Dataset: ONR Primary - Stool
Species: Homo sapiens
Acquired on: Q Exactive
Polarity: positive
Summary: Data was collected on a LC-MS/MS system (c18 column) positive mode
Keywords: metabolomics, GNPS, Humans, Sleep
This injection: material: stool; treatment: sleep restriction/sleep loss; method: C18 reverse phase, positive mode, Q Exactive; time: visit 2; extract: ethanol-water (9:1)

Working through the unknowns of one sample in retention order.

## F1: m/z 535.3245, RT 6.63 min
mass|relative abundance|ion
55.055|0.02|
67.055|0.02|
71.086|0.06|C5H11+
81.070|0.11|C6H9+
83.085|0.06|C6H11+
93.070|0.06|C7H9+
95.086|0.03|
97.101|0.09|C7H13+
107.085|0.07|C8H11+
109.101|0.06|C8H13+
123.080|0.02|
125.096|0.13|C8H13O+
147.116|0.02|
149.097|0.02|
163.112|0.02|
179.107|0.02|
189.112|0.02|
193.122|1.00|C12H17O2+
227.128|0.04|
291.195|0.08|C18H27O3+
535.323|0.17|C28H48NaO8+ precursor
Ion formula probably C28H48NaO8+. Another ion of the same compound would help confirm this. Estimated probability 0.52.

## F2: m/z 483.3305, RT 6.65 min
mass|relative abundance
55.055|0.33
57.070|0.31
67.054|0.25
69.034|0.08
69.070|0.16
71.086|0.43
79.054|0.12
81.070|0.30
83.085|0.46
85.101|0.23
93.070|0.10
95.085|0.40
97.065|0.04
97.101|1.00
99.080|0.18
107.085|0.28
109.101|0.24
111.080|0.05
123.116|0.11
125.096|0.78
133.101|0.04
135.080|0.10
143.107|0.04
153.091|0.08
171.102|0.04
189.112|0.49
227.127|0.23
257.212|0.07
Candidate ion formulas, none certain: C27H47O7+ 0.90. Top candidate: [M+H]+ of C27H46O7. If C27H47O7+: peaks explained: 227.127 C12H19O4+, 189.112 C9H17O4+, 171.102 C9H15O3+, 153.091 C9H13O2+, 143.107 C8H15O2+, 135.080 C9H11O+, 125.096 C8H13O+, 123.116 C9H15+, 111.080 C7H11O+, 109.101 C8H13+, 107.085 C8H11+, 99.080 C6H11O+, 97.101 C7H13+, 95.085 C7H11+, 93.070 C7H9+, 85.101 C6H13+, 83.085 C6H11+, 81.070 C6H9+, 79.054 C6H7+, 71.086 C5H11+, 69.070 C5H9+, 69.034 C4H5O+, 67.054 C5H7+, 57.070 C4H9+, 55.055 C4H7+. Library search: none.

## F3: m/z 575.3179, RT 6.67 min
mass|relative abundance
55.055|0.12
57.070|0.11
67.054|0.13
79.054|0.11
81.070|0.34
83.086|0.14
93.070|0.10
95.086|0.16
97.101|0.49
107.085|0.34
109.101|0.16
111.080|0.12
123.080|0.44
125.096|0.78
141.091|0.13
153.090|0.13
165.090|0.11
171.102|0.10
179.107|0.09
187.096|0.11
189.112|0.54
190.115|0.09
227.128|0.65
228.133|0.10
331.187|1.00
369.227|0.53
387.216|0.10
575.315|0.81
Small ions: 141.091 C8H13O2+, 125.096 C8H13O+, 123.080 C8H11O+, 111.080 C7H11O+, 109.101 C8H13+, 107.085 C8H11+, 97.101 C7H13+, 95.086 C7H11+, 93.070 C7H9+, 83.086 C6H11+, 81.070 C6H9+, 79.054 C6H7+, 67.054 C5H7+, 57.070 C4H9+, 55.055 C4H7+. Candidate ion formulas, none certain: C30H48NaO9+ 0.23. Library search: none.

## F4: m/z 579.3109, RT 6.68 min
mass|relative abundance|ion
57.070|0.09|C4H9+
67.054|0.09|C5H7+
71.086|0.06|C5H11+
81.070|0.23|C6H9+
83.049|0.06|C5H7O+
93.070|0.12|C7H9+
95.085|0.14|C7H11+
97.101|0.14|C7H13+
107.085|0.13|C8H11+
109.065|0.06|C7H9O+
109.101|0.11|C8H13+
111.080|0.07|C7H11O+
117.078|0.06|
119.085|0.06|C9H11+
121.101|0.08|C9H13+
123.080|0.31|C8H11O+
125.096|0.22|C8H13O+
135.116|0.08|C10H15+
153.091|0.07|C9H13O2+
171.102|0.07|C9H15O3+
189.112|0.10|C9H17O4+
209.078|0.62|C9H14NaO4+
211.094|0.07|C9H16NaO4+
391.209|0.32|C20H32NaO6+ (C9H16O4 lost)
393.224|0.10|C20H34NaO6+ (C9H14O4 lost)
399.317|0.07|
488.530|0.07|
579.311|1.00|C29H48NaO10+ precursor
C29H48NaO10+; most likely C29H48O10 as [M+Na]+. No structure assigned. Another ion of the same compound would help confirm this. Estimated probability 0.84.

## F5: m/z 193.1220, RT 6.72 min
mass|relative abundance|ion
58.066|0.08|
67.055|0.04|C5H7+ (C7H10O2 lost)
79.055|0.04|C6H7+ (C6H10O2 lost)
81.033|0.07|C5H5O+ (C7H12O lost)
81.070|0.11|C6H9+ (C6H8O2 lost)
91.054|0.08|C7H7+ (C5H10O2 lost)
93.070|0.08|C7H9+ (C5H8O2 lost)
95.049|0.09|C6H7O+ (C6H10O lost)
95.085|0.09|C7H11+ (C5H6O2 lost)
105.070|0.15|C8H9+ (C4H8O2 lost)
107.086|0.14|C8H11+ (C4H6O2 lost)
109.065|0.11|C7H9O+ (C5H8O lost)
109.101|0.12|C8H13+ (C4H4O2 lost)
119.085|0.13|C9H11+ (C3H6O2 lost)
121.101|0.04|C9H13+ (C3H4O2 lost)
123.044|0.11|C7H7O2+ (C5H10 lost)
123.080|0.04|C8H11O+ (C4H6O lost)
133.065|0.09|C9H9O+ (C3H8O lost)
133.101|0.25|C10H13+ (C2H4O2 lost)
135.044|0.24|C8H7O2+ (C4H10 lost)
135.080|0.05|C9H11O+ (C3H6O lost)
135.117|0.05|C10H15+ (C2H2O2 lost)
137.060|0.04|C8H9O2+ (C4H8 lost)
147.117|0.12|C11H15+ (CH2O2 lost)
151.112|0.08|C10H15O+ (C2H2O lost)
175.112|0.09|C12H15O+ (H2O lost)
175.148|0.10|
193.122|1.00|C12H17O2+ precursor
Tentatively Jasmonic acid, CCC=CCC1C(=O)CCC1CC(=O)O or a related isomer (C12H18O3, [M+H-H2O]+). Estimated probability 0.64.
Structure candidates for C12H18O3 [M+H-H2O]+, most likely first: Jasmonic acid, CCC=CCC1C(=O)CCC1CC(=O)O, p=14%; something else, p=86%

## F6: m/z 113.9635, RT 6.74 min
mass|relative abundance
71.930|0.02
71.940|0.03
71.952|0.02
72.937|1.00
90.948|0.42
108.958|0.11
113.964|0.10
Probably not a sample metabolite as such: iron adduct ion, FeC2H4NO+. Estimated probability 0.97.

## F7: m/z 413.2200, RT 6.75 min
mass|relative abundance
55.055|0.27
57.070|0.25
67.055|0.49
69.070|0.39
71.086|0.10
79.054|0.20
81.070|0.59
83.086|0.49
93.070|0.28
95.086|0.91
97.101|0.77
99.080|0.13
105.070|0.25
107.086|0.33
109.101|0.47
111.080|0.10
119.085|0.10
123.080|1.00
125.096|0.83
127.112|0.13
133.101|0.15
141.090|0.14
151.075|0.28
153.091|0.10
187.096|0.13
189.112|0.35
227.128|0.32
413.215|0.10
Small ions: 151.075 C9H11O2+, 133.101 C10H13+, 127.112 C8H15O+, 125.096 C8H13O+, 123.080 C8H11O+, 119.085 C9H11+, 111.080 C7H11O+, 109.101 C8H13+, 107.086 C8H11+, 105.070 C8H9+, 99.080 C6H11O+, 97.101 C7H13+, 95.086 C7H11+, 93.070 C7H9+, 83.086 C6H11+, 81.070 C6H9+, 79.054 C6H7+, 71.086 C5H11+, 69.070 C5H9+, 67.055 C5H7+, 57.070 C4H9+, 55.055 C4H7+. No confident formula. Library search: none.

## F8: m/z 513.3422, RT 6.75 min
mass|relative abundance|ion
55.055|0.28|C4H7+
57.070|1.00|C4H9+
67.055|0.25|C5H7+
69.034|0.07|C4H5O+
69.070|0.08|C5H9+
79.054|0.11|C6H7+
81.070|0.15|C6H9+
83.086|0.23|C6H11+
85.101|0.06|C6H13+
89.060|0.15|
93.070|0.08|C7H9+
95.085|0.07|C7H11+
97.101|0.68|C7H13+
107.086|0.20|C8H11+
109.101|0.21|C8H13+
111.081|0.06|C7H11O+
121.101|0.05|C9H13+
125.096|1.00|C8H13O+
127.112|0.38|C8H15O+
133.086|0.06|
135.080|0.11|C9H11O+
143.106|0.13|C8H15O2+
153.091|0.25|C9H13O2+
171.102|0.18|C9H15O3+
189.112|0.78|C9H17O4+
227.127|0.17|C12H19O4+
369.226|0.22|C20H33O6+ (C8H16O2 lost)
513.342|0.24|C28H49O8+ precursor
Ion formula probably C28H49O8+. Another ion of the same compound would help confirm this. Estimated probability 0.83.
